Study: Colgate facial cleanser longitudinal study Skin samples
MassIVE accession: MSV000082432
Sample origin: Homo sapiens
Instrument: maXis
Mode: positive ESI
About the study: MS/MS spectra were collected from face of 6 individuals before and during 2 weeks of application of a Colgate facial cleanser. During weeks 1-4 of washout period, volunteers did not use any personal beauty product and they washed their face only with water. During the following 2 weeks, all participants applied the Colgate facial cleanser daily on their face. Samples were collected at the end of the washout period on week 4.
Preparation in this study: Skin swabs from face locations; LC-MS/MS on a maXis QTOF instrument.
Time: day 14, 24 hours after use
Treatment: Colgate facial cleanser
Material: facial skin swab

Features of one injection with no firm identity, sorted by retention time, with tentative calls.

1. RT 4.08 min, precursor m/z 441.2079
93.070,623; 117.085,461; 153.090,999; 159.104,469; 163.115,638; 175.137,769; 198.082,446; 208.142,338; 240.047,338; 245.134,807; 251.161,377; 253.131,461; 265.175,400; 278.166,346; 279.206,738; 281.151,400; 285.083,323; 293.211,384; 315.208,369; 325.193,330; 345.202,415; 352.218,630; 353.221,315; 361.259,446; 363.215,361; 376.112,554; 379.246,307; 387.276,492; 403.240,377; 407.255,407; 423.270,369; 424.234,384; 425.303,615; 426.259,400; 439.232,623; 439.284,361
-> Composition C20H34NaO9+; not identified further. Another ion of the same compound would help confirm this.

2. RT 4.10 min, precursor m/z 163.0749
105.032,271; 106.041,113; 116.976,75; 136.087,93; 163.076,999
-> Composition C10H11O2+; not identified further. This scan alone may not settle the call.

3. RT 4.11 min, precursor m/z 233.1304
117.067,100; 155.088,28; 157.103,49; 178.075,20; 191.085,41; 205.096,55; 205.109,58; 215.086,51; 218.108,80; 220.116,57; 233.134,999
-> Composition C18H17+; not identified further. This scan alone may not settle the call.

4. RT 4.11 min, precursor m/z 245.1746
106.071,141; 117.055,999 C5H9O3+; 141.133,193; 163.068,106; 171.099,147; 183.089,178; 189.055,104; 198.184,87; 201.111,82 C10H17O4+ (loss of C3H8); 245.173,741 C13H25O4+ precursor
-> Best ion formula, uncertain: C13H25O4+. This scan alone may not settle the call.

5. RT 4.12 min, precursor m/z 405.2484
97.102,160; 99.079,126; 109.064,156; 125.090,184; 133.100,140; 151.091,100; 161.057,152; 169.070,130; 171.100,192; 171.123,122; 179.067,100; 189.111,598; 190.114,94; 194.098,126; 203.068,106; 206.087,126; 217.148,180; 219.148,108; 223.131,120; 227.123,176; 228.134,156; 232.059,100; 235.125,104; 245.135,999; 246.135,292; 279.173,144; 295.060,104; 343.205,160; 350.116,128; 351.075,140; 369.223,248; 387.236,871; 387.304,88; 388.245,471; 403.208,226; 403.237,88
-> Composition C20H37O8+; not identified further. This scan alone may not settle the call. Some main peaks are unassigned, so the spectrum may be mixed.

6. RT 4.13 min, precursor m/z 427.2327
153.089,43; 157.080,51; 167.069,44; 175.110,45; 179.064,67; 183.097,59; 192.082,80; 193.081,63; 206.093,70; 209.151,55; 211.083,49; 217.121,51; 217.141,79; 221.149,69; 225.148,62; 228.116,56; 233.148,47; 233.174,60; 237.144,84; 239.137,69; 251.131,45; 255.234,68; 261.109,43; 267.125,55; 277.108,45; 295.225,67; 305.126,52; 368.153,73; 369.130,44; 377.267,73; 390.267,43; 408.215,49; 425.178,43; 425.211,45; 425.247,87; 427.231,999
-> Best ion formula, uncertain: C20H36NaO8+. Another ion of the same compound would help confirm this.

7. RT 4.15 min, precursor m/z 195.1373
91.055,259 C7H7+; 93.069,312 C7H9+; 95.083,129; 96.085,150; 97.061,107; 99.048,141; 99.080,118 C6H11O+ (loss of C6H8O); 105.067,103; 107.085,118 C8H11+ (loss of C4H8O2); 111.078,120; 117.072,285; 119.087,118; 123.120,356; 135.074,84; 135.117,173 C10H15+ (loss of C2H4O2); 149.131,999 C11H17+ (loss of CH2O2); 154.060,80; 159.118,398; 168.148,99; 177.091,196; 177.128,558 C12H17O+ (loss of H2O); 195.139,830 C12H19O2+ precursor
-> Ion C12H19O2+, likely [M+H]+ of C12H18O2; structure open. Class: Lactones.
Possible structures for C12H18O2 [M+H]+ (probability): Sedanolide, CCCCC1OC(=O)C2=CCCCC21 17% | Cucujolide IV, CC1CCCC=CCC=CCC(=O)O1 9% | CCC=CCC1CCC2OC(=O)CC12 7% | 5-pentyl-3-prop-2-ynyloxolan-2-one, C#CCC1CC(CCCCC)OC1=O 4% | other 63%

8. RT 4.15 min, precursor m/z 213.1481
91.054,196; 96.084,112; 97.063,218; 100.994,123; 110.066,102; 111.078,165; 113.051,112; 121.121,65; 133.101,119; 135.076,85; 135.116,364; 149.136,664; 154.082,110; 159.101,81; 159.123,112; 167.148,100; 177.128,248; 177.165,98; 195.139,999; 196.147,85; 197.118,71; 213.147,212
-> Ion C12H21O3+, likely [M+H]+ of C12H20O3; structure open.

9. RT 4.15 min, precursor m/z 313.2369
93.069,98 C7H9+; 95.089,105; 96.087,88; 97.101,94 C7H13+; 99.045,76 C5H7O2+; 99.087,120; 109.100,197 C8H13+; 111.079,83; 121.095,81; 125.096,89 C8H13O+; 140.121,93; 145.105,81; 147.120,86; 149.130,81; 156.097,93; 161.134,131; 163.113,143; 173.113,363; 175.112,114; 184.100,71; 189.120,89; 195.136,271 C12H19O2+; 199.159,101; 207.205,75; 213.147,336 C12H21O3+; 241.197,143; 249.222,165 C17H29O+ (loss of CH2O2 + H2O); 259.207,247 C18H27O+ (loss of 3 H2O); 271.265,161; 277.184,78; 277.218,999 C18H29O2+ (loss of 2 H2O); 278.219,169; 293.215,81; 295.228,909 C18H31O3+ (loss of H2O); 296.234,224; 311.187,86
-> Ion C18H33O4+, likely [M+H]+ of C18H32O4; structure open.

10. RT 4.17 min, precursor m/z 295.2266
97.101,77 C7H13+; 99.080,63 C6H11O+; 107.085,122 C8H11+; 109.063,60; 109.099,116; 111.085,105; 113.094,125; 123.080,55 C8H11O+; 137.098,48; 141.128,57 C9H17O+; 150.134,65; 151.112,178 C10H15O+; 153.126,46; 155.105,58; 159.126,56; 161.056,40; 163.108,155; 165.124,55; 166.127,57; 173.131,53; 179.134,74; 188.154,75; 189.117,117; 190.110,70; 226.103,51; 231.210,45 C17H27+ (loss of CH2O2 + H2O); 236.177,46; 237.147,58 C14H21O3+ (loss of C4H10); 237.223,53; 255.230,57; 259.210,191; 277.216,999 C18H29O2+ (loss of H2O); 278.219,185; 279.203,77; 293.203,44; 295.225,982 C18H31O3+ precursor
-> Ion C18H31O3+, likely [M+H]+ of C18H30O3; structure open.

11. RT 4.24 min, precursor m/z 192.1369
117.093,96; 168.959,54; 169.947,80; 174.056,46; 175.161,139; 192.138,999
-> Best ion formula, uncertain: C12H18NO+. This scan alone may not settle the call.

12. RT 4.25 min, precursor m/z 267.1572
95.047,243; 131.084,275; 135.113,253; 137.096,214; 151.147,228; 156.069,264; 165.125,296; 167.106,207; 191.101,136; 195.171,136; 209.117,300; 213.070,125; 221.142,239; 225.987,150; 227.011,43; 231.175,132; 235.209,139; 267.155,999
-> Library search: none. Formula candidates: C15H23O4+ (41% of fragment height). Low-mass fragments fit 151.147 C11H19+.

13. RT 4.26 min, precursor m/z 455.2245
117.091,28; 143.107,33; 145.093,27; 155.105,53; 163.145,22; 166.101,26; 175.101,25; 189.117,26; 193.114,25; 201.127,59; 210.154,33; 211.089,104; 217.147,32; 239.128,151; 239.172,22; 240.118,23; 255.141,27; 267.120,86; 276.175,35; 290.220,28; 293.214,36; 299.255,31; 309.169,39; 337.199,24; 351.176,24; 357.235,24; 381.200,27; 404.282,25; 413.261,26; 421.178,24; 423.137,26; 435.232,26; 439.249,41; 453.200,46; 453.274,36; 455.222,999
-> Best ion formula, uncertain: C21H36NaO9+. Another ion of the same compound would help confirm this.

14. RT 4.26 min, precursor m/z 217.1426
93.069,27 C7H9+; 97.101,97 C7H13+; 98.102,33; 107.080,11; 115.109,19; 125.095,167 C8H13O+ (loss of C3H8O3); 153.091,70 C9H13O2+ (loss of C2H8O2); 171.104,19; 171.142,29; 172.104,47; 175.094,38; 181.157,13; 189.111,36 C9H17O4+ (loss of C2H4); 199.133,72 C11H19O3+ (loss of H2O); 200.127,29; 217.144,999 C11H21O4+ precursor
-> Tentatively azelaic acid monoethyl ester, CCOC(=O)CCCCCCCC(=O)O (C11H20O4, [M+H]+).
Possible structures for C11H20O4 [M+H]+ (probability): azelaic acid monoethyl ester, CCOC(=O)CCCCCCCC(=O)O 67% | other 33%

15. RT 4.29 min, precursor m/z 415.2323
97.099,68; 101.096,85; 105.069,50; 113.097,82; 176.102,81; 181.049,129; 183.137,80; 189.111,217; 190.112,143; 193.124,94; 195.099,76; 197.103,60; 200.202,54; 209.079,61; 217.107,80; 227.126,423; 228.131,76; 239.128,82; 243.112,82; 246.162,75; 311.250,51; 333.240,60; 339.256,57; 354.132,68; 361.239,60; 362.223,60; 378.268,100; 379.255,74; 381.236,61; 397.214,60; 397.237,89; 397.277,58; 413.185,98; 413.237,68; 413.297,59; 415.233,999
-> Composition C21H35O8+; not identified further. Another ion of the same compound would help confirm this.

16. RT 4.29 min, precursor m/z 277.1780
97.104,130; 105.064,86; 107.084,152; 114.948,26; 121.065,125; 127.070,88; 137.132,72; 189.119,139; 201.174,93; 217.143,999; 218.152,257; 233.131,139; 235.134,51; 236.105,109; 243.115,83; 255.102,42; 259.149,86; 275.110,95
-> Best ion formula, uncertain: C17H25O3+. This scan alone may not settle the call. Some main peaks are unassigned, so the spectrum may be mixed.
